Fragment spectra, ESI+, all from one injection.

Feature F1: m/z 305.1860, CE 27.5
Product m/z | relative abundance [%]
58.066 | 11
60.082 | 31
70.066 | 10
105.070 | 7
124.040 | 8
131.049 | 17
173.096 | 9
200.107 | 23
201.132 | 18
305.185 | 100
Tentative composition C17H25N2O3+.
Peak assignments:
- 305.185 C17H25N2O3+ (precursor)
- 200.107 C13H14NO+
- 173.096 C12H13O+
- 131.049 C9H7O+
- 124.040 C6H6NO2+
- 105.070 C8H9+
- 70.066 C4H8N+
- 60.082 C3H10N+
- 58.066 C3H8N+

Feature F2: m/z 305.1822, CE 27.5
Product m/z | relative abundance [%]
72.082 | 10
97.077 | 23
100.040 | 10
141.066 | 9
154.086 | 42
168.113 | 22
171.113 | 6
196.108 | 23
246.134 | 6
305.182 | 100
Low-mass fragments fit 171.113 C8H15N2O2+, 168.113 C8H14N3O+, 154.086 C8H12NO2+, 141.066 C6H9N2O2+, 100.040 C4H6NO2+, 97.077 C5H9N2+. Tentative formulas, best first: C12H25N4O5+ (91% of fragment height). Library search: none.

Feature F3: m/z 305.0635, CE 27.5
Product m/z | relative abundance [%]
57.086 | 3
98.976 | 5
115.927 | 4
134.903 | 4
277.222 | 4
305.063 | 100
Likely inorganic or metal-containing ion.

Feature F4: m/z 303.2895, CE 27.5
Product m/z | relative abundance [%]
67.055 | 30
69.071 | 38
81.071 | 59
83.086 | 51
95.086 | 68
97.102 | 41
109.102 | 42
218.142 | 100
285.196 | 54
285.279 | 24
C18H39O3+; most likely C18H38O3 as [M+H]+. No structure assigned. Likely class: Fatty Acyls.
Peak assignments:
- 285.279 C18H37O2+ loss of H2O
- 109.102 C8H13+
- 97.102 C7H13+
- 95.086 C7H11+
- 83.086 C6H11+
- 81.071 C6H9+
- 69.071 C5H9+
- 67.055 C5H7+
Candidates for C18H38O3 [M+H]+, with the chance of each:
- octadecane-1,4,18-triol, OCCCCCCCCCCCCCCC(O)CCCO (8%)
- octadecane-1,9,18-triol, OCCCCCCCCCC(O)CCCCCCCCO (3%)
- none of these (89%)

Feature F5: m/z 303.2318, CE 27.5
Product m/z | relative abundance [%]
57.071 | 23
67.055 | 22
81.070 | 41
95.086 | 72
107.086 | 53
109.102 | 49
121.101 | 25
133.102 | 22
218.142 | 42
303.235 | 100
Tentative formulas, best first: C20H31O2+ (67% of fragment height). If C20H31O2+: fragment formulas: 133.102 C10H13+, 121.101 C9H13+, 109.102 C8H13+, 107.086 C8H11+, 95.086 C7H11+, 81.070 C6H9+, 67.055 C5H7+, 57.071 C4H9+. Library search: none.

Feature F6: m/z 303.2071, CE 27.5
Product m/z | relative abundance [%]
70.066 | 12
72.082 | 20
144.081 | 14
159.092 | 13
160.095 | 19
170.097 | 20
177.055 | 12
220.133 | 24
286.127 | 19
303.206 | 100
Low-mass fragments fit 170.097 C12H12N+, 159.092 C10H11N2+, 144.081 C10H10N+. No confident formula. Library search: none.

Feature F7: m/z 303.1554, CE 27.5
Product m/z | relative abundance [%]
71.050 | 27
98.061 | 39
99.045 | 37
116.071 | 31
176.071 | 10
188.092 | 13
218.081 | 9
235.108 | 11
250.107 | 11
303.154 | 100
Tentatively Mycosporine glutaminol, COC1=C(NC(CO)CCC(N)=O)CC(O)(CO)CC1=O (C13H22N2O6, [M+H]+). Likely class: Carboxylic acids and derivatives.
Peak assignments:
- 303.154 C13H23N2O6+ (precursor)
- 250.107 C13H16NO4+ loss of 2 H2O + NH3
- 235.108 C12H15N2O3+ loss of CH8O3
- 218.081 C12H12NO3+ loss of CH11NO3
- 188.092 C8H14NO4+
- 176.071 C10H10NO2+
- 116.071 C5H10NO2+
- 99.045 C5H7O2+
- 98.061 C5H8NO+
- 71.050 C4H7O+
Candidates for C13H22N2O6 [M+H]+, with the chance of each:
- Mycosporine glutaminol, COC1=C(NC(CO)CCC(N)=O)CC(O)(CO)CC1=O (62%)
- Mycosporine-ornithine, COC1=C(NCCCC(N)C(=O)O)CC(O)(CO)CC1=O (7%)
- none of these (31%)

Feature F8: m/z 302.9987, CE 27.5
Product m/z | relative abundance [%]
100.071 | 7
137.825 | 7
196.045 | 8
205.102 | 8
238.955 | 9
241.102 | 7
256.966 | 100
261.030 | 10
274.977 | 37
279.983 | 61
Likely inorganic or metal-containing ion.

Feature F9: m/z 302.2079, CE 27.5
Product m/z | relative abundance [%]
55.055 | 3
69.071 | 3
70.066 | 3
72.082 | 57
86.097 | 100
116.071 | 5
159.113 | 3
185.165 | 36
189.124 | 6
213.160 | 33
[M+H]+ of C14H27N3O4; a weak lead is Ile-Val-Ala, CCC(C)C(N)C(=O)NC(C(=O)NC(C)C(=O)O)C(C)C or something close to it. Likely class: Polypeptides.
Peak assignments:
- 213.160 C11H21N2O2+ loss of C3H7NO2
- 189.124 C8H17N2O3+
- 185.165 C10H21N2O+
- 116.071 C5H10NO2+
- 86.097 C5H12N+
- 72.082 C4H10N+
Candidates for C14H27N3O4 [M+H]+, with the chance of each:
- Ile-Val-Ala, CCC(C)C(N)C(=O)NC(C(=O)NC(C)C(=O)O)C(C)C (24%)
- Val-Ile-Ala, CCC(C)C(NC(=O)C(N)C(C)C)C(=O)NC(C)C(=O)O (4%)
- Leu-Val-Ala, CC(C)CC(N)C(=O)NC(C(=O)NC(C)C(=O)O)C(C)C (3%)
- none of these (69%)

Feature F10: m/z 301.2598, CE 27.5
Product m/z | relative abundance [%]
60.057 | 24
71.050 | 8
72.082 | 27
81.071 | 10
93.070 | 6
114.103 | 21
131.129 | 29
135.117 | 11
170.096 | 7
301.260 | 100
Low-mass fragments fit 135.117 C10H15+, 131.129 C5H15N4+, 114.103 C5H12N3+, 93.070 C7H9+. No confident formula. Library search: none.

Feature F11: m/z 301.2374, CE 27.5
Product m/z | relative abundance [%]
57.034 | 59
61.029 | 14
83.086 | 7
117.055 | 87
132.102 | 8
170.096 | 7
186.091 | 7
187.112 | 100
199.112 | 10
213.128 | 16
Tentative composition C17H33O4+.
Peak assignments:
- 117.055 C5H9O3+
- 83.086 C6H11+
- 61.029 C2H5O2+
- 57.034 C3H5O+

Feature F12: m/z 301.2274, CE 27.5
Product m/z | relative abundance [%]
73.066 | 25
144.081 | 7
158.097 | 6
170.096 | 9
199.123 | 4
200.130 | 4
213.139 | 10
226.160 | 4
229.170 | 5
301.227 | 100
Low-mass fragments fit 170.096 C12H12N+, 158.097 C11H12N+, 144.081 C10H10N+. No confident formula. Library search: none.

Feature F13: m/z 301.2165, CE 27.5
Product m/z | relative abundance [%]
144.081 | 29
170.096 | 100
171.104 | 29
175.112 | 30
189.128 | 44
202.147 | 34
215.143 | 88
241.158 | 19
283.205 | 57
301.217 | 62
The ion is C20H29O2+.
Peak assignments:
- 301.217 C20H29O2+ (precursor)
- 283.205 C20H27O+ loss of H2O
- 241.158 C17H21O+ loss of C3H8O
- 215.143 C15H19O+ loss of C5H10O
- 189.128 C13H17O+
- 175.112 C12H15O+
Candidates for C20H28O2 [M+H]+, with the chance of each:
- Triptonoterpene, CC(C)c1ccc2c(c1O)CCC1C(C)(C)C(=O)CCC21C (10%)
- totaral, CC(C)c1c(O)ccc2c1CCC1C(C)(C=O)CCCC21C (7%)
- CC(C)c1cc2c(cc1O)C1(C)CCC(=O)C(C)(C)C1CC2 (4%)
- none of these (79%)

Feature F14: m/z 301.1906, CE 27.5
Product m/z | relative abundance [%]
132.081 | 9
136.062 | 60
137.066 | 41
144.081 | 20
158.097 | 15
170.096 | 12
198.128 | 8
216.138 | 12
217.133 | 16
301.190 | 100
Low-mass fragments fit 170.096 C12H12N+, 158.097 C11H12N+, 144.081 C10H10N+, 132.081 C9H10N+. No confident formula. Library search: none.

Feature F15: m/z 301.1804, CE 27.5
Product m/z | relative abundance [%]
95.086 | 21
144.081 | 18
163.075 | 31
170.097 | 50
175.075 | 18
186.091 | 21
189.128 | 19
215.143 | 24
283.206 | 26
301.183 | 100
Low-mass fragments fit 95.086 C7H11+. No confident formula. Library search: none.

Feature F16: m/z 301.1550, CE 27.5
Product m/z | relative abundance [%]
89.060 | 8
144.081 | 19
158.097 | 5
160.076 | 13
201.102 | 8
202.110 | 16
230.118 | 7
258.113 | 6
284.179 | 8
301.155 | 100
C17H21N2O3+; most likely C17H20N2O3 as [M+H]+. No structure assigned.
Peak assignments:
- 301.155 C17H21N2O3+ (precursor)
- 258.113 C15H16NO3+ loss of C2H5N
- 230.118 C14H16NO2+ loss of C3H5NO
- 202.110 C12H14N2O+•
- 201.102 C12H13N2O+
- 160.076 C10H10NO+
- 158.097 C11H12N+
- 144.081 C10H10N+

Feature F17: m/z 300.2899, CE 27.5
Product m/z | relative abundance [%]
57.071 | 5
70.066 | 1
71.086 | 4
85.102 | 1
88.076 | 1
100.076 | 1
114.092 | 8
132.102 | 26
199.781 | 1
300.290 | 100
C18H38NO2+; most likely C18H38NO2 as [M]+. No structure assigned.
Peak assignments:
- 300.290 C18H38NO2+ (precursor)
- 132.102 C6H14NO2+
- 114.092 C6H12NO+
- 100.076 C5H10NO+
- 71.086 C5H11+
- 70.066 C4H8N+
- 57.071 C4H9+
Candidates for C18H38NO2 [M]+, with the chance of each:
- 2-(4-dodecylmorpholin-4-ium-4-yl)ethanol, CCCCCCCCCCCC[N+]1(CCO)CCOCC1 (39%)
- none of these (61%)

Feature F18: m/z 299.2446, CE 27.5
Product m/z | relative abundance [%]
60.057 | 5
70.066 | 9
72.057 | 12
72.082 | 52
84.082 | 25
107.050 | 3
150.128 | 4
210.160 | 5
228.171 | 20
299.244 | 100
Low-mass fragments fit 150.128 C10H16N+, 84.082 C5H10N+. No confident formula. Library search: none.

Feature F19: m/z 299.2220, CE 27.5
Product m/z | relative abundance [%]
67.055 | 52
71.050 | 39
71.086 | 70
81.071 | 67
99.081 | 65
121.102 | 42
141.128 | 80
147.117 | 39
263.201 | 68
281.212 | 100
C17H31O4+; most likely C17H30O4 as [M+H]+. No structure assigned.
Peak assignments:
- 281.212 C17H29O3+ loss of H2O
- 263.201 C17H27O2+ loss of 2 H2O
- 147.117 C11H15+
- 141.128 C9H17O+
- 121.102 C9H13+
- 99.081 C6H11O+
- 81.071 C6H9+
- 71.086 C5H11+
- 71.050 C4H7O+
- 67.055 C5H7+

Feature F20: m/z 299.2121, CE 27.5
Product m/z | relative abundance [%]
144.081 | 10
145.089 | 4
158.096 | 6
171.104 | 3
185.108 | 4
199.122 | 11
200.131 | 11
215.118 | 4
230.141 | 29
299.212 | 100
Tentative composition C19H27N2O+.
Peak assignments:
- 299.212 C19H27N2O+ (precursor)
- 230.141 C14H18N2O+•
- 215.118 C13H15N2O+ loss of C6H12
- 200.131 C13H16N2+•
- 185.108 C12H13N2+
- 171.104 C12H13N+•
- 158.096 C11H12N+
- 145.089 C10H11N+•
- 144.081 C10H10N+

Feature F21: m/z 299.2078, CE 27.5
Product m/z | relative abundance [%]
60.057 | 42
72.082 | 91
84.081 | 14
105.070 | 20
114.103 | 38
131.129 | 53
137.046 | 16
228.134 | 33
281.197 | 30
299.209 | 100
C14H27N4O3+; most likely C14H26N4O3 as [M+H]+. No structure assigned.
Peak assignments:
- 299.209 C14H27N4O3+ (precursor)
- 281.197 C14H25N4O2+ loss of H2O
- 228.134 C10H18N3O3+ loss of C4H9N
- 137.046 C5H5N4O+
- 131.129 C5H15N4+
- 114.103 C5H12N3+
- 105.070 C8H9+
- 84.081 C5H10N+
- 72.082 C4H10N+

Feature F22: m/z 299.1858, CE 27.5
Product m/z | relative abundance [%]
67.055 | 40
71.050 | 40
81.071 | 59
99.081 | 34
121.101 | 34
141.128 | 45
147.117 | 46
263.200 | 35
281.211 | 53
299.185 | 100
Low-mass fragments fit 147.117 C11H15+, 141.128 C9H17O+, 121.101 C9H13+, 99.081 C6H11O+. No confident formula. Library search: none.

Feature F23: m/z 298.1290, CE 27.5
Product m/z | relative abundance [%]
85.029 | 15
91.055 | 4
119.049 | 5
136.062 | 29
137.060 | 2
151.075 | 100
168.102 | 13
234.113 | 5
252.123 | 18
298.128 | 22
[M+H]+ of C14H19NO6; a weak lead is COc1cc(CCNC(CCC(=O)O)C(=O)O)ccc1O or something close to it.
Peak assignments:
- 298.128 C14H20NO6+ (precursor)
- 252.123 C13H18NO4+ loss of CH2O2
- 234.113 C13H16NO3+ loss of CH2O2 + H2O
- 168.102 C9H14NO2+
- 151.075 C9H11O2+
- 119.049 C8H7O+
- 85.029 C4H5O2+

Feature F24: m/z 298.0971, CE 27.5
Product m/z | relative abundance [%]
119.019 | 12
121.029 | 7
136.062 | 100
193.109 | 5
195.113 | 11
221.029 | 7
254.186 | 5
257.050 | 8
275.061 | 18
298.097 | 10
[M+H]+ of C11H15N5O3S; a weak lead is 5'-methylthioadenosine, CSCC1OC(n2cnc3c(N)ncnc32)C(O)C1O or something close to it. Likely class: 5'-deoxyribonucleosides.
Peak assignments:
- 298.097 C11H16N5O3S+ (precursor)
- 195.113 C10H15N2O2+
- 193.109 C9H13N4O+
- 136.062 C5H6N5+
- 121.029 C7H5O2+
Candidates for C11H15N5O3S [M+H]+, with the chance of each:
- 5'-methylthioadenosine, CSCC1OC(n2cnc3c(N)ncnc32)C(O)C1O (25%)
- CC1(n2cnc3c(N)ncnc32)OC(CO)C(O)C1S (4%)
- none of these (71%)

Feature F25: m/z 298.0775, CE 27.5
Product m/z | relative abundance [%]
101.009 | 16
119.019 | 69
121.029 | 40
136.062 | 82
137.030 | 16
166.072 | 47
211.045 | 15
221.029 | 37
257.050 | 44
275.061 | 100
Low-mass fragments fit 166.072 C6H8N5O+, 136.062 C5H6N5+. No confident formula. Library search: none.

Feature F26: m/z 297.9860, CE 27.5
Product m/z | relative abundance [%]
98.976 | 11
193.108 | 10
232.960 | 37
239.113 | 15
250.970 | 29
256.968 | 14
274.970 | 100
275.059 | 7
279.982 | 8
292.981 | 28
Likely inorganic or metal-containing ion.

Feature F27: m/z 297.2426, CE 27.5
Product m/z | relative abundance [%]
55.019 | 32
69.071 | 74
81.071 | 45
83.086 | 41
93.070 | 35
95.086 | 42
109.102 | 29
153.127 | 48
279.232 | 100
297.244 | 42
Likely the lipid FA 18:2;O (C18H32O3, [M+H]+).
Peak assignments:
- 297.244 C18H33O3+ (precursor)
- 279.232 C18H31O2+ loss of H2O
- 153.127 C10H17O+
- 109.102 C8H13+
- 95.086 C7H11+
- 93.070 C7H9+
- 83.086 C6H11+
- 81.071 C6H9+
- 69.071 C5H9+
- 55.019 C3H3O+

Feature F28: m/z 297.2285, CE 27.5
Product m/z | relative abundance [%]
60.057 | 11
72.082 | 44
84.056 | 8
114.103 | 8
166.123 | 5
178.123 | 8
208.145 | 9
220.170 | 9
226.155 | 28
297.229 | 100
Tentative composition C15H29N4O2+.
Peak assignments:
- 297.229 C15H29N4O2+ (precursor)
- 226.155 C11H20N3O2+ loss of C4H9N
- 220.170 C14H22NO+ loss of CH7N3O
- 208.145 C11H18N3O+ loss of C4H11NO
- 178.123 C11H16NO+
- 166.123 C10H16NO+
- 114.103 C5H12N3+
- 84.056 C3H6N3+
- 72.082 C4H10N+

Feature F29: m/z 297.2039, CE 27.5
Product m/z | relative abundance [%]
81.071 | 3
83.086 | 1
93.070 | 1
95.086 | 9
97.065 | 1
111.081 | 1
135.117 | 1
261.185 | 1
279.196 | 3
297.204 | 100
Low-mass fragments fit 97.065 C6H9O+, 95.086 C7H11+, 93.070 C7H9+, 83.086 C6H11+. No confident formula. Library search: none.

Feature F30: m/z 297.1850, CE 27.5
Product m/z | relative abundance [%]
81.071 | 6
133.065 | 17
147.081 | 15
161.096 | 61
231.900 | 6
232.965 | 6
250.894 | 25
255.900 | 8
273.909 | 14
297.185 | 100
Tentative composition C20H25O2+.
Peak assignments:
- 297.185 C20H25O2+ (precursor)
- 161.096 C11H13O+
- 147.081 C10H11O+
- 133.065 C9H9O+
- 81.071 C6H9+

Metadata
Species named by the depositors: Selaginella moellendorffii
Mass spectrometer: Q Exactive
Data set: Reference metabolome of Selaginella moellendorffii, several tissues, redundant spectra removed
